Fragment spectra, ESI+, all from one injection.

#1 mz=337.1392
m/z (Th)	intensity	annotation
70.0655	524	C4H8N+
72.0810	276	C4H10N+
84.0810	1000	C5H10N+
86.0964	357	C5H12N+
116.0707	496	C5H10NO2+
130.0863	329	C6H12NO2+
146.0600	282	C9H8NO+
237.1227	300	C12H17N2O3+
319.1304	267	C16H19N2O5+ (loss of H2O)
337.1389	740	precursor
-> Tentative composition C16H21N2O6+. Another ion of the same compound would help confirm this. (p = 0.75). Elutes at 53 s.

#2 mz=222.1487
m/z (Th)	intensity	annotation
55.0548	73	C4H7+
58.0656	59	C3H8N+
84.0809	59	C5H10N+
101.0598	143	C5H9O2+
120.0808	349	C8H10N+
122.0964	308	C8H12N+
146.0634	1000
166.0863	238	C9H12NO2+ (loss of C4H8)
177.1024	82
222.1488	536	precursor
-> Ion formula C13H20NO2+; adduct and structure open. (p = 0.98). Elutes at 54 s.

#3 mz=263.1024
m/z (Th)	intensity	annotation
55.0548	147	C4H7+
70.0654	157	C4H8N+
84.0809	274	C5H10N+
87.0443	150	C4H7O2+
101.0598	237	C5H9O2+
164.1069	588	C10H14NO+ (loss of C3HNO3)
166.0477	204
182.1288	1000
246.0750	465	C13H12NO4+ (loss of NH3)
263.1017	628	precursor
-> Tentative composition C13H15N2O4+. (p = 0.55). Elutes at 55 s.

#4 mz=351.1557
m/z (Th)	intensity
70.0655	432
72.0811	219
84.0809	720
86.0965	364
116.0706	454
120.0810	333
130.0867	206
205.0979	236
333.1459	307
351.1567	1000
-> Losses from the precursor: H2O to 333.1459, C6H10O4 to 205.0979. Tentative formulas, best first: C17H23N2O6+ 0.63. Top candidate: [M+H]+ of C17H22N2O6. Under C17H23N2O6+: main product ions: 333.1459 C17H21N2O5+, 205.0979 C11H13N2O2+, 130.0867 C6H12NO2+, 120.0810 C8H10N+, 116.0706 C5H10NO2+, 86.0965 C5H12N+, 84.0809 C5H10N+, 72.0811 C4H10N+, 70.0655 C4H8N+. Elutes at 55 s.

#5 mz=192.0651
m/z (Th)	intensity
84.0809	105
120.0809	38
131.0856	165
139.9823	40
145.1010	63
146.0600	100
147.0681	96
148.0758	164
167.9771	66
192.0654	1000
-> Ion C10H10NO3+, likely [M+H]+ of C10H9NO3; structure open. Elutes at 56 s.

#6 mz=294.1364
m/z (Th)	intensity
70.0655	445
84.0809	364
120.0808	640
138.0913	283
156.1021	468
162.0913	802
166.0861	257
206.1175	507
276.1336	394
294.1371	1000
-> Small ions: 156.1021 C8H14NO2+, 120.0808 C8H10N+, 84.0809 C5H10N+, 70.0655 C4H8N+. Tentative formulas, best first: C12H24NO5S+ 0.41. Elutes at 58 s.

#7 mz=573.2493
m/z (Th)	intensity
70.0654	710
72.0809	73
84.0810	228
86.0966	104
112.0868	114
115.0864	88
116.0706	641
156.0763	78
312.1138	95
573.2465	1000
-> Small ions: 156.0763 C6H10N3O2+, 116.0706 C5H10NO2+, 115.0864 C5H11N2O+, 112.0868 C5H10N3+, 86.0966 C5H12N+, 84.0810 C5H10N+, 72.0809 C4H10N+, 70.0654 C4H8N+. Elutes at 59 s.

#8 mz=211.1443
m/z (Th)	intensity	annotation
84.0809	75	C5H10N+
87.0441	49	C4H7O2+
89.0420	53
110.0600	88	C6H8NO+
111.0917	88	C6H11N2+
124.0758	48	C7H10NO+ (loss of C4H9NO)
137.0599	44	C8H9O2+ (loss of C3H10N2)
166.0496	111
194.0443	104
211.1440	1000	precursor
-> Tentative composition C11H19N2O2+. This scan alone may not settle the call. (p = 0.82). Elutes at 59 s.

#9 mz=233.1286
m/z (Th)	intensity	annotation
72.0810	122	C4H10N+
74.0604	152	C3H8NO+
84.0809	131	C5H10N+
86.0965	170	C5H12N+
101.0596	122	C5H9O2+
132.1020	122
133.0760	380	C8H9N2+
160.0971	109
216.1595	721
233.1281	1000	precursor
-> Tentative composition C13H17N2O2+. This scan alone may not settle the call. (p = 0.72). Elutes at 59 s.

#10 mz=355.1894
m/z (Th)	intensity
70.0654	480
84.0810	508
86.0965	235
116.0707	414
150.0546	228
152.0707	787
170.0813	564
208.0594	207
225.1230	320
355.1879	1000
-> Small ions: 152.0707 C8H10NO2+, 116.0707 C5H10NO2+, 86.0965 C5H12N+, 84.0810 C5H10N+, 70.0654 C4H8N+. Tentative formulas, best first: C14H31N2O6S+ 0.23. Elutes at 60 s.

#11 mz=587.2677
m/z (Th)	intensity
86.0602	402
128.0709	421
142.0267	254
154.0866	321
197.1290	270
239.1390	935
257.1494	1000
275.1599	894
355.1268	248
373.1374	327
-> Small ions: 154.0866 C8H12NO2+, 128.0709 C6H10NO2+, 86.0602 C4H8NO+. Elutes at 61 s.

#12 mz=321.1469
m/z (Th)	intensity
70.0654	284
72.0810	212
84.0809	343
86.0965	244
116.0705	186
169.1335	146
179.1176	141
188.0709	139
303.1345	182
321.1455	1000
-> Small ions: 116.0705 C5H10NO2+, 86.0965 C5H12N+, 84.0809 C5H10N+, 72.0810 C4H10N+, 70.0654 C4H8N+. Tentative formulas, best first: C13H25N2O5S+ 0.19. Elutes at 62 s.

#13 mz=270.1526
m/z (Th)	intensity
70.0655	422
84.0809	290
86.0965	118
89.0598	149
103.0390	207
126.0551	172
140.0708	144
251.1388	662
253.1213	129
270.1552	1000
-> Small ions: 140.0708 C7H10NO2+, 126.0551 C6H8NO2+, 89.0598 C4H9O2+, 86.0965 C5H12N+, 84.0809 C5H10N+, 70.0655 C4H8N+. Elutes at 62 s.

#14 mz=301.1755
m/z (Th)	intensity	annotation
70.0655	311	C4H8N+
72.0811	244	C4H10N+
84.0809	356	C5H10N+
86.0965	639	C5H12N+
101.0598	187	C5H9O2+
114.0663	1000
116.0706	551	C5H10NO2+
142.0864	571	C7H12NO2+
202.0862	451	C12H12NO2+ (loss of C2H13NO3)
301.1772	284	precursor
-> Ion C14H25N2O5+, likely [M+H]+ of C14H24N2O5; structure open. Likely class: Carboxylic acids and derivatives. (p = 0.92). Elutes at 63 s.

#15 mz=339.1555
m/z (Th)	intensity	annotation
70.0655	683	C4H8N+
84.0809	1000	C5H10N+
86.0965	469	C5H12N+
110.0602	380	C6H8NO+
110.0714	321
116.0705	384	C5H10NO2+
129.1023	399	C6H13N2O+
136.0619	437
140.0708	366	C7H10NO2+
339.1540	554	precursor
-> Tentative composition C16H23N2O6+. This scan alone may not settle the call. (p = 0.73). Elutes at 63 s.

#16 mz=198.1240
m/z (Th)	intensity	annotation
57.0453	67	C2H5N2+
74.0967	68	C4H12N+
84.0809	80	C5H10N+
87.0441	88	C4H7O2+
136.0757	466	C8H10NO+ (loss of CH6N2O)
142.0861	90	C7H12NO2+ (loss of C2H4N2)
151.0865	97	C8H11N2O+ (loss of CH5NO)
154.0863	134	C8H12NO2+ (loss of CH4N2)
180.1132	591	C9H14N3O+ (loss of H2O)
198.1237	1000	precursor
-> Ion C9H16N3O2+, likely [M+H]+ of C9H15N3O2; structure open. (p = 0.80). Elutes at 63 s.

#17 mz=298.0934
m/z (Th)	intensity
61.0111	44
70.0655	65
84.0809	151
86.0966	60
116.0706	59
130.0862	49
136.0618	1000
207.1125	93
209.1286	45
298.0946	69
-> Small ions: 116.0706 C5H10NO2+, 86.0966 C5H12N+, 84.0809 C5H10N+, 70.0655 C4H8N+. Elutes at 63 s.

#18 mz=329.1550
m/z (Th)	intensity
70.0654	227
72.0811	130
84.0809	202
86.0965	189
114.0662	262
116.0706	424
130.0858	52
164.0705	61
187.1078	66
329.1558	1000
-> Small ions: 116.0706 C5H10NO2+, 86.0965 C5H12N+, 84.0809 C5H10N+, 72.0811 C4H10N+, 70.0654 C4H8N+. Elutes at 64 s.

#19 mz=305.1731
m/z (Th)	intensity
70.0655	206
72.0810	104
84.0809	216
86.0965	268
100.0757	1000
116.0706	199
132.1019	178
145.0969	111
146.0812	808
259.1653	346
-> Small ions: 145.0969 C6H13N2O2+, 132.1019 C6H14NO2+, 116.0706 C5H10NO2+, 100.0757 C5H10NO+, 86.0965 C5H12N+, 84.0809 C5H10N+, 72.0810 C4H10N+, 70.0655 C4H8N+. Elutes at 65 s.

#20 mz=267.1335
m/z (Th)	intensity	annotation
55.0548	146	C4H7+
74.0603	153	C3H8NO+
83.0493	71	C5H7O+
101.0598	225	C5H9O2+
125.0710	98	C6H9N2O+
166.0864	123	C9H12NO2+
167.0816	808	C8H11N2O2+
168.0858	72
209.1286	186	C11H17N2O2+ (loss of C2H2O2)
267.1339	1000	precursor
-> Tentatively H-Thr-Phe-OH, CC(O)C(N)C(=O)NC(Cc1ccccc1)C(=O)O or a related isomer (C13H18N2O4, [M+H]+). Likely class: Carboxylic acids and derivatives. (p = 0.63). Elutes at 66 s.
Ranked candidates for C13H18N2O4 [M+H]+: H-Thr-Phe-OH, CC(O)C(N)C(=O)NC(Cc1ccccc1)C(=O)O, p=0.63 | something else, p=0.37

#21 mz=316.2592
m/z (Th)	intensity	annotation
70.0654	201	C4H8N+
72.0810	645	C4H10N+
84.0809	155	C5H10N+
86.0966	98	C5H12N+
116.0707	138	C5H10NO2+
228.1594	1000	C12H22NO3+ (loss of C4H12N2)
229.1631	159
245.1857	145	C12H25N2O3+ (loss of C4H9N)
299.2324	344	C16H31N2O3+ (loss of NH3)
316.2589	643	precursor
-> Ion C16H34N3O3+, likely [M+H]+ of C16H33N3O3; structure open. (p = 0.76). Elutes at 66 s.
Ranked candidates for C16H33N3O3 [M+H]+: NCCCCNCCCNC(=O)CCCCCCCC(=O)O (in silico), p=0.12 | something else, p=0.88

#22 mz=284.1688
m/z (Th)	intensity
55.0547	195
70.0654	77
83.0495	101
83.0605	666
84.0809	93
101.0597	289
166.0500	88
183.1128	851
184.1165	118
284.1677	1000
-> Tentative composition C14H23N2O4+. The selected precursor is its M+1 isotope peak. (p = 0.56). Elutes at 67 s.

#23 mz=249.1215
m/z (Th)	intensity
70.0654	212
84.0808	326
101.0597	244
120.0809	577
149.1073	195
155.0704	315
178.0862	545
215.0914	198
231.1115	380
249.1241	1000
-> Losses from the precursor: H2O to 231.1115. Small ions: 155.0704 C8H11O3+, 149.1073 C9H13N2+, 120.0809 C8H10N+, 84.0808 C5H10N+, 70.0654 C4H8N+. Elutes at 67 s.

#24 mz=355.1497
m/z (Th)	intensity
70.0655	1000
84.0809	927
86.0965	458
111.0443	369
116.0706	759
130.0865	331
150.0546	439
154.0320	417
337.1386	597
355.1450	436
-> Losses from the precursor: H2O to 337.1386. Tentative formulas, best first: C16H23N2O7+ 0.86. Top candidate: [M+H]+ of C16H22N2O7. Under C16H23N2O7+: fragments: 337.1386 C16H21N2O6+, 150.0546 C8H8NO2+, 130.0865 C6H12NO2+, 116.0706 C5H10NO2+, 111.0443 C6H7O2+, 86.0965 C5H12N+, 84.0809 C5H10N+, 70.0655 C4H8N+. Elutes at 68 s.

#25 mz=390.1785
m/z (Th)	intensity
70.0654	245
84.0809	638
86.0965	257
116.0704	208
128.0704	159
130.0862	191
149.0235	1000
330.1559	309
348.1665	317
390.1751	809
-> Small ions: 116.0704 C5H10NO2+, 86.0965 C5H12N+, 84.0809 C5H10N+, 70.0654 C4H8N+. Tentative formulas, best first: C21H25N3NaO3+ 0.09. Elutes at 70 s.

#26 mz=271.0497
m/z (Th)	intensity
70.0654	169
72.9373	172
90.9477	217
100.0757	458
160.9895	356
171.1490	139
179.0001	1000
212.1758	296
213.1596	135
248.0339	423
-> Probably not a sample metabolite as such: iron adduct ion, FeC10H17NO4+. (p = 0.81). Elutes at 71 s.

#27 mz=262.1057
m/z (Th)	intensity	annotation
84.0445	280	C4H6NO+
86.0965	777	C5H12N+
132.1019	472	C6H14NO2+
144.0809	350	C10H10N+
159.0919	284
202.0859	477	C12H12NO2+ (loss of H5NaO2)
219.1249	338
245.0920	469
246.0750	349	C11H13NNaO4+ (loss of CH4)
262.1041	1000	precursor
-> Ion C12H17NNaO4+, likely [M+Na]+ of C12H17NO4; structure open. (p = 0.71). Elutes at 72 s.
Ranked candidates for C12H17NO4 [M+Na]+: Methyldopate, CCOC(=O)C(C)(N)Cc1ccc(O)c(O)c1, p=0.17 | something else, p=0.83

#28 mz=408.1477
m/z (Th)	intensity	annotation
70.0656	228	C4H8N+
84.0809	353	C5H10N+
150.0550	227	C8H8NO2+
151.0391	389	C8H7O3+
178.0497	249	C9H8NO3+
179.0340	1000	C9H7O4+
196.0605	216	C9H10NO4+
238.0713	168
240.1222	156	C12H18NO4+
358.1142	194	C15H20NO9+ (loss of CH6O2)
-> Ion C16H26NO11+, likely [M+H]+ of C16H25NO11; structure open. Likely class: Organooxygen compounds. (p = 0.87). Elutes at 72 s.
Ranked candidates for C16H25NO11 [M+H]+: COC1(C(=O)O)CC(O)C(NC(C)=O)C(C(OC(C)=O)C(O)COC(C)=O)O1 (in silico), p=0.08 | COC1(C(=O)O)CC(OC(C)=O)C(NC(C)=O)C(C(O)C(O)COC(C)=O)O1, p=0.04 | something else, p=0.88

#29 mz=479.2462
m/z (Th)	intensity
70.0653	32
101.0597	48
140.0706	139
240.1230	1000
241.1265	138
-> No confident match or formula. Elutes at 72 s.

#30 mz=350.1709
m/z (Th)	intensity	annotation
70.0655	137	C4H8N+
72.0811	68	C4H10N+
84.0810	220	C5H10N+
86.0964	112	C5H12N+
116.0707	120	C5H10NO2+
272.1397	101	C15H18N3O2+ (loss of C2H6O3)
290.1496	115	C15H20N3O3+ (loss of C2H4O2)
320.1609	91	C16H22N3O4+ (loss of CH2O)
333.1443	110	C17H21N2O5+ (loss of NH3)
350.1710	1000	precursor
-> Ion C17H24N3O5+, likely [M+H]+ of C17H23N3O5; structure open. (p = 0.88). Elutes at 72 s.

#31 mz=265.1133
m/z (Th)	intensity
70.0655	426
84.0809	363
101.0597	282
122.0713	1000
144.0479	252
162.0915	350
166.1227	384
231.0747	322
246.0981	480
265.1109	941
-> Small ions: 84.0809 C5H10N+, 70.0655 C4H8N+. Elutes at 73 s.

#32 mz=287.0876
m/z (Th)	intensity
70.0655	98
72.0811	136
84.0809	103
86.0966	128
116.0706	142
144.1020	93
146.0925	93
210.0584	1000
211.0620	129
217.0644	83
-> Small ions: 144.1020 C7H14NO2+, 116.0706 C5H10NO2+, 86.0966 C5H12N+, 84.0809 C5H10N+, 72.0811 C4H10N+, 70.0655 C4H8N+. Tentative formulas, best first: C12H19N2O2S2+ 0.29. Elutes at 73 s.

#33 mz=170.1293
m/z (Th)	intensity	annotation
72.0447	84	C3H6NO+ (loss of C5H10N2)
86.0965	173	C5H12N+ (loss of C3H4N2O)
89.0710	118	C3H9N2O+ (loss of C5H7N)
100.1121	540	C6H14N+ (loss of C2H2N2O)
124.0757	73	C7H10NO+ (loss of CH6N2)
125.0599	56
142.1340	139	C7H16N3+ (loss of CO)
152.0343	436
153.0379	55
170.1288	1000	precursor
-> Tentative composition C8H16N3O+. (p = 0.50). Elutes at 74 s.

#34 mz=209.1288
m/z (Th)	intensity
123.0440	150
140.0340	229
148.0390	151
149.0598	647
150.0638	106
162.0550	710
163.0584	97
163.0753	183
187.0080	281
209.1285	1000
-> Ion formula C11H17N2O2+; adduct and structure open. This scan alone may not settle the call. Elutes at 75 s.

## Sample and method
Organism: Mus musculus
Acquired on: Q Exactive
Study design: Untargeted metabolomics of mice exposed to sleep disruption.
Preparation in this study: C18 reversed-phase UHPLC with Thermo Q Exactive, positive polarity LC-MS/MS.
Treatment: sleep disruption (group not specified)
Strain: C57BL/6N
Method: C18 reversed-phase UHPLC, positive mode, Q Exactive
Project: ONR MouseStudy
Keywords: Sleep disruption
Repository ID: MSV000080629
